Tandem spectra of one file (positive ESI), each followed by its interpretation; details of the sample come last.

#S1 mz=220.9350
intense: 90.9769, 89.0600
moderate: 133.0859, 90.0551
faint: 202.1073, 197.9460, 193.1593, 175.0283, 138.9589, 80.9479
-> Likely inorganic or metal-containing ion. This scan alone may not settle the call. CE 20.

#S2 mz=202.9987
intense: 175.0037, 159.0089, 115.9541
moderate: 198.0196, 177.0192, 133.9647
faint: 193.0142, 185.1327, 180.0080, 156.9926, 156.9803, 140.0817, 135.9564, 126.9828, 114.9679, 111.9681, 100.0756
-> Likely metal adduct ion. CE 25.

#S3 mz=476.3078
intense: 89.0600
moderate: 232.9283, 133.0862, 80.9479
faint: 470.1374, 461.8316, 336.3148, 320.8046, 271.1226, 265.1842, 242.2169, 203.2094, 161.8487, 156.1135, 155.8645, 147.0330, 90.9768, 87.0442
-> [M+NH4]+ of C20H42O11, probably decaethylene glycol, OCCOCCOCCOCCOCCOCCOCCOCCOCCOCCO. CE 40.
Assigned peaks: 87.0442 C4H7O2+; 89.0600 C4H9O2+; 133.0862 C6H13O3+
Chance of each structure for C20H42O11 [M+NH4]+: decaethylene glycol, OCCOCCOCCOCCOCCOCCOCCOCCOCCOCCO (0.83); other (0.17)

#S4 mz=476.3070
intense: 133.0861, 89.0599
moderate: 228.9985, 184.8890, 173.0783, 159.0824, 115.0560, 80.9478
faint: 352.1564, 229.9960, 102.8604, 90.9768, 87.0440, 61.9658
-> [M+NH4]+ of C20H42O11, probably decaethylene glycol, OCCOCCOCCOCCOCCOCCOCCOCCOCCOCCO. Likely class: Organooxygen compounds. CE 40.
Assigned peaks: 87.0440 C4H7O2+; 89.0599 C4H9O2+; 133.0861 C6H13O3+
Chance of each structure for C20H42O11 [M+NH4]+: decaethylene glycol, OCCOCCOCCOCCOCCOCCOCCOCCOCCOCCO (0.87); COC(COCCOCCOCCOCCOCCOCCOCCOCCO)OC (0.03); other (0.10)

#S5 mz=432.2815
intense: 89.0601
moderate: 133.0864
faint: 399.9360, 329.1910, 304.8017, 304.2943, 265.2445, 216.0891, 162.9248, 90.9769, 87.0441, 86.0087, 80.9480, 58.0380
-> [M+NH4]+ of C18H38O10, probably Nonaethylene glycol, OCCOCCOCCOCCOCCOCCOCCOCCOCCO. Likely class: Organooxygen compounds. This scan alone may not settle the call. CE 40.
Assigned peaks: 87.0441 C4H7O2+; 89.0601 C4H9O2+; 133.0864 C6H13O3+
Chance of each structure for C18H38O10 [M+NH4]+: Nonaethylene glycol, OCCOCCOCCOCCOCCOCCOCCOCCOCCO (0.70); other (0.30)

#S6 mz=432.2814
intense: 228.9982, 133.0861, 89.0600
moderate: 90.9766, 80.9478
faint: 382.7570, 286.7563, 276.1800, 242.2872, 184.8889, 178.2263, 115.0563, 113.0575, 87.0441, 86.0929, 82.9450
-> [M+NH4]+ of C18H38O10, probably Nonaethylene glycol, OCCOCCOCCOCCOCCOCCOCCOCCOCCO. Likely class: Organooxygen compounds. CE 40.
Assigned peaks: 87.0441 C4H7O2+; 89.0600 C4H9O2+; 133.0861 C6H13O3+
Chance of each structure for C18H38O10 [M+NH4]+: Nonaethylene glycol, OCCOCCOCCOCCOCCOCCOCCOCCOCCO (0.74); other (0.26)

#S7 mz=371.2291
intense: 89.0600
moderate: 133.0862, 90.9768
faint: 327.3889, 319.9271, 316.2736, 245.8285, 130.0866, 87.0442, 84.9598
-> Tentatively Octaethylene glycol, OCCOCCOCCOCCOCCOCCOCCOCCO (C16H34O9, [M+H]+). This scan alone may not settle the call. CE 40.
Assigned peaks: 87.0442 C4H7O2+; 89.0600 C4H9O2+; 133.0862 C6H13O3+
Chance of each structure for C16H34O9 [M+H]+: Octaethylene glycol, OCCOCCOCCOCCOCCOCCOCCOCCO (0.64); other (0.36)

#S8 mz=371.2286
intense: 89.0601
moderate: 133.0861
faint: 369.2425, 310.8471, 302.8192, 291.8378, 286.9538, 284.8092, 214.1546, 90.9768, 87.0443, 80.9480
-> Tentatively Octaethylene glycol, OCCOCCOCCOCCOCCOCCOCCOCCO (C16H34O9, [M+H]+). This scan alone may not settle the call. CE 40.
Assigned peaks: 87.0443 C4H7O2+; 89.0601 C4H9O2+; 133.0861 C6H13O3+
Chance of each structure for C16H34O9 [M+H]+: Octaethylene glycol, OCCOCCOCCOCCOCCOCCOCCOCCO (0.64); other (0.36)

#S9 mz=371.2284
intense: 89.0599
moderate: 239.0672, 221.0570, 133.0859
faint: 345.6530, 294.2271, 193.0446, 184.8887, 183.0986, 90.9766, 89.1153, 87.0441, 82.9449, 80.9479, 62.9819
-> Tentatively Octaethylene glycol, OCCOCCOCCOCCOCCOCCOCCOCCO (C16H34O9, [M+H]+). CE 40.
Assigned peaks: 87.0441 C4H7O2+; 89.0599 C4H9O2+; 133.0859 C6H13O3+
Chance of each structure for C16H34O9 [M+H]+: Octaethylene glycol, OCCOCCOCCOCCOCCOCCOCCOCCO (0.68); other (0.32)

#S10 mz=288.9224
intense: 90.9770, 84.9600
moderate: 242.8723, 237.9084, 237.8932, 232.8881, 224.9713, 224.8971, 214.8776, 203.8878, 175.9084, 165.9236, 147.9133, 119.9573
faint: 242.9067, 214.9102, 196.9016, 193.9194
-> Likely inorganic or metal-containing ion. CE 40.

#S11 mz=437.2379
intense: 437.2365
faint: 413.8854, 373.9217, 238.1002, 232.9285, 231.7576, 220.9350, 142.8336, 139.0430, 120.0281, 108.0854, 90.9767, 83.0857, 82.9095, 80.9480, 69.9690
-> Best ion formula, uncertain: C18H38NaO10+. Another ion of the same compound would help confirm this. CE 30.

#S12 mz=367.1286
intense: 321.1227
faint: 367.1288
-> Precursor loses CH2O2 to 321.1227. Tentative formulas, best first: C12H23N4O7S+ 0.32. CE 10.

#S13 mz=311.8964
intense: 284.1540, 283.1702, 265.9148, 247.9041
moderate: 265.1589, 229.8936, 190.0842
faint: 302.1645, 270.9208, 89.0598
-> Likely inorganic or metal-containing ion. CE 20.

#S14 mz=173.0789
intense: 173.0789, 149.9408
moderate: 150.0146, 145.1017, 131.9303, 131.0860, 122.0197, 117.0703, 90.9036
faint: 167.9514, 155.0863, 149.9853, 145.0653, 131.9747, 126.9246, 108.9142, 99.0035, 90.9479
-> Likely inorganic or metal-containing ion. This scan alone may not settle the call. CE 25.

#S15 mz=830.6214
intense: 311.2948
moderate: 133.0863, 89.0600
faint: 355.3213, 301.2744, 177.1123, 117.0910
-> [M+NH4]+ of C42H84O14; probably CCCCCCCCCCCCCCCCCC(=O)OCCOCCOCCOCCOCCOCCOCCOCCOCCOCCOCCOCCO or a near isomer. Likely class: Fatty Acyls. CE 20.
Assigned peaks: 89.0600 C4H9O2+; 117.0910 C6H13O2+; 133.0863 C6H13O3+; 177.1123 C8H17O4+; 311.2948 C20H39O2+; 355.3213 C22H43O3+
Chance of each structure for C42H84O14 [M+NH4]+: CCCCCCCCCCCCCCCCCC(=O)OCCOCCOCCOCCOCCOCCOCCOCCOCCOCCOCCOCCO (0.72); other (0.28)

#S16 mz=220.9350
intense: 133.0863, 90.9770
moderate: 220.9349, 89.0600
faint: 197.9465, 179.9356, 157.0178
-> Likely inorganic or metal-containing ion. This scan alone may not settle the call. CE 10.

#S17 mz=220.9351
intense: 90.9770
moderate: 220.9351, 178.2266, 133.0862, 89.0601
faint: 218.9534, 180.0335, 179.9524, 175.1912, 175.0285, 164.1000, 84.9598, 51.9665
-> Likely inorganic or metal-containing ion. This scan alone may not settle the call. CE 10.

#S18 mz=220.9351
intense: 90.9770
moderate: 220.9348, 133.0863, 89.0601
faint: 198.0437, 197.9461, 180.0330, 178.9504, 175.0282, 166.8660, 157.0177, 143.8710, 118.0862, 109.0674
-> Likely inorganic or metal-containing ion. This scan alone may not settle the call. CE 10.

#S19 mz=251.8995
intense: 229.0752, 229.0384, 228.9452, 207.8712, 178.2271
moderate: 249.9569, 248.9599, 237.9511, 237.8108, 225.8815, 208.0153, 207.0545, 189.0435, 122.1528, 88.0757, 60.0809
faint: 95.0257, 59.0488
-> No annotation. CE 10.

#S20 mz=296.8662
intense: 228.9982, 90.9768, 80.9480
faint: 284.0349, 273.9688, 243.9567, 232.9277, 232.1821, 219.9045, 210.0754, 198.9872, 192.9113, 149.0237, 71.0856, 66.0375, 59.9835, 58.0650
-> Likely inorganic or metal-containing ion. CE 30.

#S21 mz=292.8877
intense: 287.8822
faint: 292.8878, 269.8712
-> Likely inorganic or metal-containing ion. CE 10.

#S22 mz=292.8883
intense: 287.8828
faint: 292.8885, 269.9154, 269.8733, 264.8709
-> Likely inorganic or metal-containing ion. CE 10.

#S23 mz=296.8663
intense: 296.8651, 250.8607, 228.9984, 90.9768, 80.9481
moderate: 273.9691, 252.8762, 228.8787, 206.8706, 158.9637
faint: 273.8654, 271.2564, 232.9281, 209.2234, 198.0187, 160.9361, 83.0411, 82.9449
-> Likely inorganic or metal-containing ion. CE 10.

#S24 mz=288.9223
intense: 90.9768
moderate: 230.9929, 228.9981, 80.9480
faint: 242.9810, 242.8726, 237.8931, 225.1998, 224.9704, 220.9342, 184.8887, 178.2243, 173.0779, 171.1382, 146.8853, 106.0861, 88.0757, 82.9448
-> Likely inorganic or metal-containing ion. CE 30.

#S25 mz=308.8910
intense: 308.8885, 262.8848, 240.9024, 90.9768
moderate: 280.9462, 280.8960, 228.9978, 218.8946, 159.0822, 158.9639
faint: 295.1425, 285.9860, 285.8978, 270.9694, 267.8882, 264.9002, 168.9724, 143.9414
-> Likely inorganic or metal-containing ion. CE 10.

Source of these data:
Source given for the study: Homo sapiens
Project: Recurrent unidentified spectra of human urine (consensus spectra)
